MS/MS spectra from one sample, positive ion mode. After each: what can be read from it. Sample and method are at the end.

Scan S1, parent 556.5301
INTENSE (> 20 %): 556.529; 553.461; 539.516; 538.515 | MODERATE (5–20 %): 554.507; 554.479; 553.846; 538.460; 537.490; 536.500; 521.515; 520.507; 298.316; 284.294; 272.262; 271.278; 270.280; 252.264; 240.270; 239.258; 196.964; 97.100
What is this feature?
Composition C34H70NO4+; not identified further. This scan alone may not settle the call. tR 550 s.

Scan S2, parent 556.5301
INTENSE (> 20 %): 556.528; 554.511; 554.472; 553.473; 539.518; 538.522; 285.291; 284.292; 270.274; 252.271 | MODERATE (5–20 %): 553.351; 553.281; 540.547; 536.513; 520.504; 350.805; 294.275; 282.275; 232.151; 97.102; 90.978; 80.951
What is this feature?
Composition C34H70NO4+; not identified further. This scan alone may not settle the call. tR 551 s.

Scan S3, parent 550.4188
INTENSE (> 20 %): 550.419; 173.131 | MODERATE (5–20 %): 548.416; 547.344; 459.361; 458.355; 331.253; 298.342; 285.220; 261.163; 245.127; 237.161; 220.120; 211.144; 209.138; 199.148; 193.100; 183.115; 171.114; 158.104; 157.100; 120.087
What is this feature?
Precursor loses C3H9NO2 to 459.361. Tentative formulas, best first: C31H56N3O5+ 0.11. tR 551 s.

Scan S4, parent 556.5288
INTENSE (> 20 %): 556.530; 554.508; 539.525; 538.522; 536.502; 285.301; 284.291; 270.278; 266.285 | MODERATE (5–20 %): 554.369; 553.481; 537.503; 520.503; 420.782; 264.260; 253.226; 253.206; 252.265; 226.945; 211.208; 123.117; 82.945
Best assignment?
A weak lead: Cer 34:0;O3, C34H69NO4, [M+H]+. tR 553 s.

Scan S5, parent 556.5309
INTENSE (> 20 %): 556.531 [precursor]; 554.519; 538.515 [C34H68NO3+ (loss of H2O)]; 536.504; 284.290 [C18H38NO+] | MODERATE (5–20 %): 540.534; 539.524; 537.511; 521.511; 520.507 [C34H66NO2+ (loss of 2 H2O)]; 518.490; 352.796; 302.305 [C18H40NO2+]; 285.297; 270.284; 267.280; 266.279; 254.280 [C17H36N+]; 253.217 [C16H29O2+]; 252.267 [C17H34N+]; 240.263; 97.101 [C7H13+]
What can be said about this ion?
C34H70NO4+; most likely C34H69NO4 as [M+H]+. No structure assigned. Likely class: Sphingolipids. (p = 0.95). tR 553 s.

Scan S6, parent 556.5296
INTENSE (> 20 %): 556.530 [precursor]; 538.519 [C34H68NO3+ (loss of H2O)] | MODERATE (5–20 %): 554.516; 539.521; 536.502; 520.508 [C34H66NO2+ (loss of 2 H2O)]; 284.294 [C18H38NO+]; 270.278 [C17H36NO+]; 266.281 [C18H36N+] | FAINT (≤ 5 %): 540.522; 537.496; 521.513; 502.495 [C34H64NO+ (loss of 3 H2O)]; 302.300; 285.298; 267.286; 252.269 [C17H34N+]; 240.275; 128.106 [C7H14NO+]; 109.099 [C8H13+]; 97.103 [C7H13+]; 95.084 [C7H11+]
Annotation?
C34H70NO4+; most likely C34H69NO4 as [M+H]+. No structure assigned. Likely class: Sphingolipids. (p = 0.96). tR 554 s.

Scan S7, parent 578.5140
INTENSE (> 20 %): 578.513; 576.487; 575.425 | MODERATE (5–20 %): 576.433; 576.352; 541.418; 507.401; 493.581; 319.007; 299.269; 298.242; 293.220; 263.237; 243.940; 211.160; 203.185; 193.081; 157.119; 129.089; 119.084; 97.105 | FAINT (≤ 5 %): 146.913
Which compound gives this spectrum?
Best ion formula, uncertain: C34H69NNaO4+. Another ion of the same compound would help confirm this. tR 555 s.

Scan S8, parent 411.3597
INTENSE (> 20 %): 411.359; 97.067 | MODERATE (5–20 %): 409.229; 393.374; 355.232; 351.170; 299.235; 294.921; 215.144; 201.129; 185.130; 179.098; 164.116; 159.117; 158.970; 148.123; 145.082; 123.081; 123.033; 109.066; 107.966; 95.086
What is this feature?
Best ion formula, uncertain: C29H47O+. This scan alone may not settle the call. tR 556 s.

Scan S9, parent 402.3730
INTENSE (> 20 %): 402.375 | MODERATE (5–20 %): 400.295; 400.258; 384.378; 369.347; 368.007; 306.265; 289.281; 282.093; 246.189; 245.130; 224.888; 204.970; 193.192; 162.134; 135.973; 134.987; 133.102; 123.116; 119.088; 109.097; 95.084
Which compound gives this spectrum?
Best ion formula, uncertain: C27H48NO+. This scan alone may not settle the call. tR 557 s.

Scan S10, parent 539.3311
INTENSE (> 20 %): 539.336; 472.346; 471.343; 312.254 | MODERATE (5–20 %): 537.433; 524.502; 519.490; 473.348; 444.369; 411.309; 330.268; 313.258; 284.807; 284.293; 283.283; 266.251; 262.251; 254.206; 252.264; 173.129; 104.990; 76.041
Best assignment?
By mass alone: 76.041 C2H6NO2+. tR 559 s.

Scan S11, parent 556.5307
INTENSE (> 20 %): 556.529 [precursor]; 539.524; 538.518 [C34H68NO3+ (loss of H2O)]; 520.506 [C34H66NO2+ (loss of 2 H2O)]; 284.291 [C18H38NO+]; 266.283 [C18H36N+] | MODERATE (5–20 %): 554.517; 554.485; 554.378; 285.294; 282.282; 271.278; 270.280 [C17H36NO+]; 254.280; 252.267 [C17H34N+]; 158.962; 109.104; 95.087 [C7H11+]; 83.086 [C6H11+] | FAINT (≤ 5 %): 521.502; 516.302; 337.105
Which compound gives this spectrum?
Likely the lipid Cer 34:0;O3 (C34H69NO4, [M+H]+). (p = 0.80). tR 559 s.

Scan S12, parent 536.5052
INTENSE (> 20 %): 519.502; 518.490 [C34H64NO2+ (loss of H2O)]; 500.471; 280.258; 262.251 [C18H32N+] | MODERATE (5–20 %): 534.377; 472.349; 470.988; 448.221; 405.185; 371.155; 366.285; 330.275; 301.100; 263.257; 250.253 [C17H32N+]; 215.174; 200.924; 143.084 [C11H11+]; 140.971; 122.075; 108.079 [C7H10N+]
Annotation?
C34H66NO3+; most likely C34H65NO3 as [M+H]+. No structure assigned. Likely class: Sphingolipids. (p = 0.76). tR 561 s.

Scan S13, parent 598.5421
INTENSE (> 20 %): 321.237 [C20H33O3+]; 299.256 [C18H35O3+] | MODERATE (5–20 %): 362.925; 322.238; 300.251 [C17H34NO3+]; 141.125 | FAINT (≤ 5 %): 581.517 [C36H69O5+ (loss of NH3)]; 579.501; 319.224; 283.264; 282.250; 281.247; 265.257; 253.250; 123.114; 121.098; 109.103; 77.916
Best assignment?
Best ion formula, uncertain: C36H72NO5+. Likely class: Glycerolipids. (p = 0.68). tR 561 s.

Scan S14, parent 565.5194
INTENSE (> 20 %): 562.447; 283.261 [C18H35O2+]; 265.250 [C18H33O+]; 264.266 | MODERATE (5–20 %): 563.512; 563.448; 563.371; 545.501; 544.511; 530.495; 529.505; 311.314; 282.277; 266.254; 262.252; 247.244 [C18H31+]; 227.200 [C14H27O2+]; 226.948; 151.146 [C11H19+]; 141.165; 123.115 [C9H15+]; 121.099 [C9H13+]
Annotation?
Best ion formula, uncertain: C36H69O4+. (p = 0.56). tR 562 s.

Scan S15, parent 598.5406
INTENSE (> 20 %): 321.239 [C20H33O3+]; 299.255 [C18H35O3+]; 283.262 [C18H35O2+]; 265.249 [C18H33O+] | MODERATE (5–20 %): 596.475; 595.386; 565.519; 547.492; 529.437; 355.292; 300.263; 284.262; 281.253; 265.206; 264.330; 254.262; 247.238 [C18H31+]; 185.147; 119.087 [C9H11+]; 111.116 [C8H15+]; 97.104; 86.104
What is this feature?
C36H72NO5+; most likely C36H68O5 as [M+NH4]+. No structure assigned. Likely class: Glycerolipids. (p = 0.76). tR 563 s.

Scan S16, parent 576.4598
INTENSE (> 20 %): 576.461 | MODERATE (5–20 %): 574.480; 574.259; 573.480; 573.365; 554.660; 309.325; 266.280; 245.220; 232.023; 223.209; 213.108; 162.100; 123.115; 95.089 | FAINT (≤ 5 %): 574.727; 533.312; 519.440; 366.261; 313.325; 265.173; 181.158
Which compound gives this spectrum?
Composition C33H63NNaO5+; not identified further. Another ion of the same compound would help confirm this. tR 563 s.

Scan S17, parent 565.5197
INTENSE (> 20 %): 283.259 [C18H35O2+]; 265.251 [C18H33O+]; 247.236; 135.116 [C10H15+] | MODERATE (5–20 %): 563.452; 563.379; 562.443; 550.516; 545.506; 544.508; 530.496; 529.497 [C36H65O2+ (loss of 2 H2O)]; 310.308; 282.281; 266.257; 264.269; 199.170 [C12H23O2+]; 157.120 [C9H17O2+]; 153.128 [C10H17O+]; 149.135; 139.111 [C9H15O+]; 83.087
Best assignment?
Best ion formula, uncertain: C36H69O4+. Likely class: Fatty Acyls. (p = 0.77). tR 564 s.

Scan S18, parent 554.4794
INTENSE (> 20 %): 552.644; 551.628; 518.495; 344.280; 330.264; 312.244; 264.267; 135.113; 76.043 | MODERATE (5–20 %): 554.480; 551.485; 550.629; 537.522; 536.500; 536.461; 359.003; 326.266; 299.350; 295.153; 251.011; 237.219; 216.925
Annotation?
Best ion formula, uncertain: C33H64NO5+. This scan alone may not settle the call. Much of the strong signal is not assigned to this ion. tR 565 s.

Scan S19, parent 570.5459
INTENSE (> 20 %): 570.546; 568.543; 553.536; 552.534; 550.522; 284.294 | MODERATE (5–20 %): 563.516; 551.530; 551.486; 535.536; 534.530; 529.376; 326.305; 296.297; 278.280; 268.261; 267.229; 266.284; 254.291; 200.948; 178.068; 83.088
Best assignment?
Composition C35H72NO4+; not identified further. This scan alone may not settle the call. tR 566 s.

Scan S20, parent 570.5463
INTENSE (> 20 %): 570.547 [precursor]; 552.536 [C35H70NO3+ (loss of H2O)]; 284.288 | MODERATE (5–20 %): 568.531; 553.539; 551.521; 550.508; 534.522 [C35H68NO2+ (loss of 2 H2O)]; 285.291; 268.266; 266.279; 254.285 [C17H36N+] | FAINT (≤ 5 %): 568.473; 567.440; 535.548; 532.518; 510.504; 327.285 [C20H39O3+]; 284.261; 267.283; 149.133 [C11H17+]; 85.103
What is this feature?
Likely the lipid Cer 35:0;O3 (C35H71NO4, [M+H]+). (p = 0.76). tR 566 s.

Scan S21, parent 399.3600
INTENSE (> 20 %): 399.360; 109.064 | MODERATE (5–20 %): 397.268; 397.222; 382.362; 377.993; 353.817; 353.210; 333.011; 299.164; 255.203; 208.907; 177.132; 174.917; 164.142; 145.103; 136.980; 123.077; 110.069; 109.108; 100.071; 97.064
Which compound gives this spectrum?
Best ion formula, uncertain: C28H47O+. This scan alone may not settle the call. tR 567 s.

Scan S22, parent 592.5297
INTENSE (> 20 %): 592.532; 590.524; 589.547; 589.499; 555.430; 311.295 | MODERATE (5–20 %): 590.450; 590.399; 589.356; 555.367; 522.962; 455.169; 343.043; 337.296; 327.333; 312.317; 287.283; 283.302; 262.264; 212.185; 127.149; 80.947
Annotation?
By mass alone: 127.149 C9H19+. tR 567 s.

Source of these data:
Organism or sample type: Homo sapiens
Mass spectrometer: impact
Sample: time: day 24; material: feces; clinical group: healthy; method: C18 reverse phase, ESI positive, Maxis Impact HD; extract: ethanol-water (9:1)
Project: Malawi Legume Study
Keywords: Stool, metabolomics
